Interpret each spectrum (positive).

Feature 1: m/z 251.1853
81.0705	129	C6H9+
89.0602	999	C4H9O2+
93.0704	137	C7H9+
95.0496	125	C6H7O+
95.0860	128	C7H11+
105.0702	154	C8H9+
107.0859	153	C8H11+
109.0651	191	C7H9O+
119.0858	144	C9H11+
121.1013	120
123.0806	127
131.0856	123	C10H11+
133.0860	265
133.1013	127
135.0805	150
137.0598	121
145.1013	189
149.0961	137
159.1170	127
163.1116	153	C11H15O+ (CH12O4 lost)
173.0960	133
177.0912	125
187.1117	175
191.1065	311
205.1223	268
215.1069	142
233.1172	383
233.1530	212
ID: [M+H]+ of C12H26O5; probably Tetraethyleneglycol monobutyl ether, CCCCOCCOCCOCCOCCO or a near isomer. Likely class: Organooxygen compounds. Confidence 0.75. Eluted at 337 s.
Ranked candidates for C12H26O5 [M+H]+: Tetraethyleneglycol monobutyl ether, CCCCOCCOCCOCCOCCO 32% | other 68%

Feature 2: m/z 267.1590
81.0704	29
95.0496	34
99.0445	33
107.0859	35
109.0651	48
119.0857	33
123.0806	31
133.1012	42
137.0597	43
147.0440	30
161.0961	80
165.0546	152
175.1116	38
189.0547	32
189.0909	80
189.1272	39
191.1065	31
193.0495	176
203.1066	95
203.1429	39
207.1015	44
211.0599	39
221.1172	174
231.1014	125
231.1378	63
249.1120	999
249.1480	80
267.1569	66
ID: Composition C15H23O4+; not identified further. Much of the strong signal is not assigned to this ion. Eluted at 343 s.

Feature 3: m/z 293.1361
81.0705	60	C6H9+
93.0704	53	C7H9+
95.0496	54	C6H7O+
95.0860	113	C7H11+
97.0652	48	C6H9O+
99.0445	86	C5H7O2+
105.0703	40	C8H9+
107.0859	81	C8H11+
109.0651	60	C7H9O+
109.1015	54	C8H13+
119.0857	46	C9H11+
121.1014	58
123.0807	46
123.1169	44	C9H15+
135.0806	53
137.0598	53	C8H9O2+
149.0961	49
151.0753	43	C9H11O2+
153.0910	41	C9H13O2+
163.1481	45	C12H19+
177.0910	57	C11H13O2+
195.1015	76	C11H15O3+ (C3H7NaO2 lost)
213.1117	72	C11H17O4+ (C3H5NaO lost)
233.1167	52
247.1329	44
275.1277	76
275.1641	50
293.1363	999	C14H22NaO5+ (precursor)
ID: C14H22NaO5+; most likely C14H22O5 as [M+Na]+. No structure assigned. Confidence 0.84. Eluted at 344 s.

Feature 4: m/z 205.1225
81.0705	104	C6H9+
91.0548	103	C7H7+
93.0704	85	C7H9+
97.0653	94	C6H9O+
105.0703	165	C8H9+
107.0859	108	C8H11+ (C5H6O2 lost)
109.0652	118	C7H9O+ (C6H8O lost)
117.0701	144	C9H9+ (C4H8O2 lost)
119.0858	126	C9H11+ (C4H6O2 lost)
121.0651	99	C8H9O+ (C5H8O lost)
121.0762	294
131.0856	242	C10H11+ (C3H6O2 lost)
135.0805	89
143.0857	91	C11H11+ (C2H6O2 lost)
145.0649	237	C10H9O+ (C3H8O lost)
145.1013	442	C11H13+ (C2H4O2 lost)
147.0805	103	C10H11O+ (C3H6O lost)
159.0806	248	C11H11O+ (C2H6O lost)
159.1169	367	C12H15+ (CH2O2 lost)
163.0753	114	C10H11O2+ (C3H6 lost)
163.1118	146	C11H15O+ (C2H2O lost)
169.1009	148	C13H13+ (2 H2O lost)
177.0914	109	C11H13O2+ (C2H4 lost)
177.1273	153	C12H17O+ (CO lost)
187.0395	108
187.0755	569
187.1117	359	C13H15O+ (H2O lost)
205.1223	999	C13H17O2+ (precursor)
ID: Composition C13H17O2+; not identified further. Confidence 1.00. Eluted at 351 s.

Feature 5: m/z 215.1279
79.0548	49	C6H7+
81.0705	133	C6H9+
83.0497	40
85.0653	44	C5H9O+
91.0547	217	C7H7+
93.0704	85	C7H9+
95.0496	57	C6H7O+
95.0860	99	C7H11+
105.0702	143	C8H9+
107.0859	145	C8H11+
109.0651	56	C7H9O+
109.1015	285	C8H13+
119.0857	103	C9H11+ (C2H8O4 lost)
123.0806	86
123.1170	82	C9H15+ (C2H4O4 lost)
133.1012	999
137.0961	108
141.0910	117	C8H13O2+ (C3H6O2 lost)
143.0856	58	C11H11+ (H8O4 lost)
151.1117	544	C10H15O+ (CH2O2 + H2O lost)
155.1068	54	C9H15O2+ (C2H4O2 lost)
161.0961	194	C11H13O+ (3 H2O lost)
165.0910	191	C10H13O2+ (CH6O2 lost)
169.1223	172	C10H17O2+ (CH2O2 lost)
179.1066	140	C11H15O2+ (2 H2O lost)
183.1016	142	C10H15O3+ (CH4O lost)
197.1171	148	C11H17O3+ (H2O lost)
215.1275	750	C11H19O4+ (precursor)
ID: A weak lead: FA 11:2;O2, C11H18O4, [M+H]+. Confidence 0.60. Eluted at 353 s.

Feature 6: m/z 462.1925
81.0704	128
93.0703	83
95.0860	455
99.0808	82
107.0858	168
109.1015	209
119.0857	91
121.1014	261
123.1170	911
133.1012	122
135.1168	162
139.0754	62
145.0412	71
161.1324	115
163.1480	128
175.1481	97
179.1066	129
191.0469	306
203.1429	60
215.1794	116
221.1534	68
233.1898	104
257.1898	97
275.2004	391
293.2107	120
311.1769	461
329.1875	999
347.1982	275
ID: By mass alone: 163.1480 C12H19+, 161.1324 C12H17+, 135.1168 C10H15+, 123.1170 C9H15+, 119.0857 C9H11+, 109.1015 C8H13+, 107.0858 C8H11+, 99.0808 C6H11O+, 95.0860 C7H11+, 93.0703 C7H9+, 81.0704 C6H9+. No confident formula. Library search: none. Eluted at 363 s.

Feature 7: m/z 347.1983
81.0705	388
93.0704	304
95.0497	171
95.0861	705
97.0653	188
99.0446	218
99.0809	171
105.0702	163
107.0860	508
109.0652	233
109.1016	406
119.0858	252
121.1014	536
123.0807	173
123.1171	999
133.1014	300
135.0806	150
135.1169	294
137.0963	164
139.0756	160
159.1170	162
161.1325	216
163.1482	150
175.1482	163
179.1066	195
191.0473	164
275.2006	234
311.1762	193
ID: By mass alone: 163.1482 C12H19+, 161.1325 C12H17+, 159.1170 C12H15+, 135.1169 C10H15+, 123.1171 C9H15+, 119.0858 C9H11+, 109.1016 C8H13+, 109.0652 C7H9O+, 107.0860 C8H11+, 105.0702 C8H9+, 99.0809 C6H11O+, 99.0446 C5H7O2+, 97.0653 C6H9O+, 95.0861 C7H11+, 95.0497 C6H7O+, 93.0704 C7H9+, 81.0705 C6H9+. Tentative formulas, best first: C17H32O5P+ 0.15; C19H32KO3+ 0.09. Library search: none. Eluted at 363 s.

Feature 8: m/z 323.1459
80.0626	99
81.0705	119	C6H9+
93.0703	127	C7H9+
95.0496	122	C6H7O+
95.0860	171	C7H11+
97.0652	117	C6H9O+
99.0445	138	C5H7O2+
107.0859	131	C8H11+
109.0651	131	C7H9O+
111.0807	121	C7H11O+
119.0858	141	C9H11+
123.0807	173
124.0520	220	C7H8O2+•
125.0599	123	C7H9O2+
135.0805	158
139.0754	174	C8H11O2+
151.0754	126	C9H11O2+
161.0960	164	C11H13O+
165.0910	148	C10H13O2+
179.1066	272	C11H15O2+
189.0910	118	C12H13O2+
207.1015	231	C12H15O3+
225.1119	246	C12H17O4+ (C3H7NaO2 lost)
263.1258	195	C13H20NaO4+ (C2H4O2 lost)
287.1642	106
305.1375	116	C15H22NaO5+ (H2O lost)
305.1744	141
323.1462	999	C15H24NaO6+ (precursor)
ID: C15H24NaO6+; most likely C15H24O6 as [M+Na]+. No structure assigned. Confidence 0.81. Eluted at 367 s.

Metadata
Organism listed for the study: Lingulodinium
Instrument: Q Exactive
Study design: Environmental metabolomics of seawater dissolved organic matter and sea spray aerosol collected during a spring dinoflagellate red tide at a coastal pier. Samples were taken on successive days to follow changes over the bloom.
Material: sea spray aerosol (PPL extracted)
Method: positive mode
Setting: coastal pier, red tide bloom
Title: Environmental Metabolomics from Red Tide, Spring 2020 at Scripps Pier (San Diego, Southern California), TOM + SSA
